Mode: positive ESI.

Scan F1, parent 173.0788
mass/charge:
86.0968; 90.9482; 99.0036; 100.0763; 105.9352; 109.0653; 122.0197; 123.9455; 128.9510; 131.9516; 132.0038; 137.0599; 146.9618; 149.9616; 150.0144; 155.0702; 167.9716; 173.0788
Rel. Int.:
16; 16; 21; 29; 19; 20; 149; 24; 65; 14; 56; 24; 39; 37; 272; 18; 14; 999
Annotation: Best ion formula, uncertain: C6H14NaO4+. The call may need more than this one scan. Retention time: 44 s.

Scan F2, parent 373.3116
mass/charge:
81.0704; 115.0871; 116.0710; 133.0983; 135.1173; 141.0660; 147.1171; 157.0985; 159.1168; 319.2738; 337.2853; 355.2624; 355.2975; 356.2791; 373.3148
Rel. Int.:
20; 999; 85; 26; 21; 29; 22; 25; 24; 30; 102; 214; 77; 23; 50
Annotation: Fragments with one fitting formula: 116.0710 C5H10NO2+, 115.0871 C5H11N2O+. Retention time: 477 s.

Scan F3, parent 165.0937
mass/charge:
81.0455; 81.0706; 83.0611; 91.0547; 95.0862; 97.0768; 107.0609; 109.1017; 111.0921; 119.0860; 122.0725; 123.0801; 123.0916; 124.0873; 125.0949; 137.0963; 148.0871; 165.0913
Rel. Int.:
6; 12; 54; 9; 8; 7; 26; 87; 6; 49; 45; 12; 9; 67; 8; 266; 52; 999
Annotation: No annotation. Retention time: 629 s.

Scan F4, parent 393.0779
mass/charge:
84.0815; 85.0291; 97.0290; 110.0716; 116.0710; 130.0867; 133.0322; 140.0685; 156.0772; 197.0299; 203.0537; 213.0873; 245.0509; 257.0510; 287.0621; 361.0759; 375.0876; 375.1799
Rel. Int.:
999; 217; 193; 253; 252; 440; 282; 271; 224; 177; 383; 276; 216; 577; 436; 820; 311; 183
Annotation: Fragments with one fitting formula: 156.0772 C6H10N3O2+, 130.0867 C6H12NO2+, 116.0710 C5H10NO2+, 110.0716 C5H8N3+, 97.0290 C5H5O2+, 85.0291 C4H5O2+, 84.0815 C5H10N+. Possible markers: 110.0716 (histidine immonium), 84.0815 (lysine or pipecolate immonium). Retention time: 23 s.

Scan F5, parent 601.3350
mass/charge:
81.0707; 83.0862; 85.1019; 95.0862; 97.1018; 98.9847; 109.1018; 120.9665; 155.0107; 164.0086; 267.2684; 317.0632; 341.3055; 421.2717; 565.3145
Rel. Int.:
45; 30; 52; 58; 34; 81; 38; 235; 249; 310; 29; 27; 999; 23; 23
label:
C6H9+; -; C6H13+; C7H11+; -; H4O4P+; -; -; C3H8O5P+; -; -; -; C21H41O3+; -; -
Annotation: Probably LPI 18:0, C27H53O12P, as [M+H]+. Estimated probability 0.73. Retention time: 592 s.

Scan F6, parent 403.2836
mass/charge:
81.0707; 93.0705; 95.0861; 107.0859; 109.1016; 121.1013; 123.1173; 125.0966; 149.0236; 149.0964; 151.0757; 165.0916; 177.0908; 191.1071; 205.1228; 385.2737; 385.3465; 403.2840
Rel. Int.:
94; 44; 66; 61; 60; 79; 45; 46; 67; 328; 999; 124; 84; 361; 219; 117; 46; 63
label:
C6H9+; C7H9+; C7H11+; C8H11+; C8H13+; C9H13+; C9H15+; C8H13O+; C8H5O3+; C10H13O+; C9H11O2+; C10H13O2+; C11H13O2+; C12H15O2+; C13H17O2+; C25H37O3+; -; C25H39O4+ precursor
Annotation: C25H39O4+; most likely C25H38O4 as [M+H]+. No structure assigned. Likely class: Prenol lipids. Estimated probability 0.76. Retention time: 604 s.

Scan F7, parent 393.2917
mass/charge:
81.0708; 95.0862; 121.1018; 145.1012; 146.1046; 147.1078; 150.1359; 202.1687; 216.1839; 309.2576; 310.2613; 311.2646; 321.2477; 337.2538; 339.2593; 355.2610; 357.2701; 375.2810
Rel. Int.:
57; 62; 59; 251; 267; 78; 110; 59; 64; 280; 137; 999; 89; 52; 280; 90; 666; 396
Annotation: Best ion formula, uncertain: C24H39O4+. The selected precursor is its M+2 isotope peak. Retention time: 503 s.

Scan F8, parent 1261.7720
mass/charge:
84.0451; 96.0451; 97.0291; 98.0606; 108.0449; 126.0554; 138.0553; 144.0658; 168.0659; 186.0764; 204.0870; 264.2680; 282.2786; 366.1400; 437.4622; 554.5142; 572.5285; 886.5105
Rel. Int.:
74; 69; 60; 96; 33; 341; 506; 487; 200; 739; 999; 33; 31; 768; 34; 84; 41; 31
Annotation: Fragments with one fitting formula: 168.0659 C8H10NO3+, 144.0658 C6H10NO3+, 138.0553 C7H8NO2+, 126.0554 C6H8NO2+, 98.0606 C5H8NO+, 97.0291 C5H5O2+, 96.0451 C5H6NO+, 84.0451 C4H6NO+. Retention time: 619 s.

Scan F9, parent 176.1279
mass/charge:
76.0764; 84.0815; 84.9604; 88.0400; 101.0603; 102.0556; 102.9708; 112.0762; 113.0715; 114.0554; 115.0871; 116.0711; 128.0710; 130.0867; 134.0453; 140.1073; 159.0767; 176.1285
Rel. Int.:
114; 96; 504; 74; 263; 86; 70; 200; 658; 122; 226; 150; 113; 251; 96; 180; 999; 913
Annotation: C8H18NO3+; most likely C8H17NO3 as [M+H]+. No structure assigned. Much of the strong signal is not assigned to this ion. Retention time: 27 s.

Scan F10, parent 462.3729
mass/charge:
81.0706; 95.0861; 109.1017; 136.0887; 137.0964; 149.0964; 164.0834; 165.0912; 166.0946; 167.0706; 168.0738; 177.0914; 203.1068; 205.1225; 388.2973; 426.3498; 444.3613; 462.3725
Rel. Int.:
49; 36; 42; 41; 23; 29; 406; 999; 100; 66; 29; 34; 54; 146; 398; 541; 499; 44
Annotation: Formula candidates: C25H53NO4P+ 0.78. Top candidate: [M+H]+ of C25H52NO4P. Assuming C25H53NO4P+: peaks explained: 444.3613 C25H51NO3P+, 388.2973 C21H43NO3P+, 109.1017 C8H13+, 81.0706 C6H9+. Retention time: 629 s.

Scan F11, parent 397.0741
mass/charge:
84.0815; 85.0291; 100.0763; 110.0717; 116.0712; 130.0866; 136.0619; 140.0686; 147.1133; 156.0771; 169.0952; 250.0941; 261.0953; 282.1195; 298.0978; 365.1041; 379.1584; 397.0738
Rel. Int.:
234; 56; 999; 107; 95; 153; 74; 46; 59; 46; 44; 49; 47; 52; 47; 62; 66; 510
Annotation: Fragments with one fitting formula: 147.1133 C6H15N2O2+, 136.0619 C5H6N5+, 130.0866 C6H12NO2+, 116.0712 C5H10NO2+, 110.0717 C5H8N3+, 100.0763 C5H10NO+, 85.0291 C4H5O2+, 84.0815 C5H10N+. Possible markers: 84.0815 (lysine or pipecolate immonium). Retention time: 22 s.

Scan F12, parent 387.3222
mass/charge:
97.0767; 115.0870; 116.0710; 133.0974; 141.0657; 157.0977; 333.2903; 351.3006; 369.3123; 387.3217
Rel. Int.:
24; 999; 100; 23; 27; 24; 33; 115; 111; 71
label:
-; C5H11N2O+; C5H10NO2+; -; -; -; -; C21H39N2O2+; C21H41N2O3+; C21H43N2O4+ precursor
Annotation: Tentatively 3-hydroxyhexadecanoyl ornithine, CCCCCCCCCCCCCC(O)CC(=O)NC(CCCN)C(=O)O or a related isomer (C21H42N2O4, [M+H]+). Estimated probability 0.55. Retention time: 502 s.
Ranked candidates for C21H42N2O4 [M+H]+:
3-hydroxyhexadecanoyl ornithine, CCCCCCCCCCCCCC(O)CC(=O)NC(CCCN)C(=O)O: 0.55
something else: 0.45

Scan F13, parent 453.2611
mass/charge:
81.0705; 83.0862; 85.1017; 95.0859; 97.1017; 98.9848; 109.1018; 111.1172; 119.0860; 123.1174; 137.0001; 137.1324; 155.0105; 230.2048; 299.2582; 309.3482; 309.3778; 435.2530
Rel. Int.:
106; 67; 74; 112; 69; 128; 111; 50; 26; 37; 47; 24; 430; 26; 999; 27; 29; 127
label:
C6H9+; C6H11+; C6H13+; C7H11+; C7H13+; H4O4P+; C8H13+; C8H15+; -; -; C3H6O4P+; -; C3H8O5P+; -; C18H35O3+; -; -; C21H40O7P+
Annotation: Best ion formula, uncertain: C21H42O8P+. Likely class: Glycerophospholipids. Estimated probability 0.70. Retention time: 550 s.

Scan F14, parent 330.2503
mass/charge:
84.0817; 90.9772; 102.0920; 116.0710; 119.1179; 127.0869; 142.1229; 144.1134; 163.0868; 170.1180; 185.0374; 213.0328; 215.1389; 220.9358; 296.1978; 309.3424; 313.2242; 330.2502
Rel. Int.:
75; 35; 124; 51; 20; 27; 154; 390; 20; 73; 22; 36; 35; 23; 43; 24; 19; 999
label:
C5H10N+; -; C5H12NO+; C5H10NO2+; C5H15N2O+; C6H11N2O+; C8H16NO+; C6H14N3O+; C9H11N2O+; C9H16NO2+; -; -; C10H19N2O3+; -; -; -; C15H29N4O3+; C15H32N5O3+ precursor
Annotation: C15H32N5O3+; most likely C15H31N5O3 as [M+H]+. No structure assigned. Estimated probability 0.77. Retention time: 172 s.
Ranked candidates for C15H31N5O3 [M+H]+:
CCCC(=O)NC(C(=O)NC(CO)CCCNC(=N)N)C(C)C (in silico): 0.15
CC(C)C(=O)NC(C(=O)NC(CO)CCCNC(=N)N)C(C)C (in silico): 0.03
something else: 0.82

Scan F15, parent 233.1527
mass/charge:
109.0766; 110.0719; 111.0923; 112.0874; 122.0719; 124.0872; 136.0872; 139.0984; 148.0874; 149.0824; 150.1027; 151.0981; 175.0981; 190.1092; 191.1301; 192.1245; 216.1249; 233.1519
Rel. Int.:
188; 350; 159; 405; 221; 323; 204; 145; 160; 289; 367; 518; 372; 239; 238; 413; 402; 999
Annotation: Fragments with one fitting formula: 151.0981 C7H11N4+, 150.1027 C8H12N3+, 149.0824 C7H9N4+, 148.0874 C8H10N3+, 139.0984 C6H11N4+, 136.0872 C7H10N3+, 124.0872 C6H10N3+, 122.0719 C6H8N3+, 112.0874 C5H10N3+, 111.0923 C6H11N2+, 110.0719 C5H8N3+. Possible markers: 110.0719 (histidine immonium). Retention time: 654 s.

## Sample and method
Species: Mus musculus
Instrument: Q Exactive
Preparation in this study: Fecal samples extracted with methanol-water (4:1) with sulfadimethoxine internal standard; reverse-phase C18 LC-MS on Q Exactive, positive electrospray.
Method: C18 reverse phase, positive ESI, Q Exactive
Material: feces
Time: day 96
Health: healthy
Extract: methanol-water (4:1)
Treatment: normal chow diet (control)
Data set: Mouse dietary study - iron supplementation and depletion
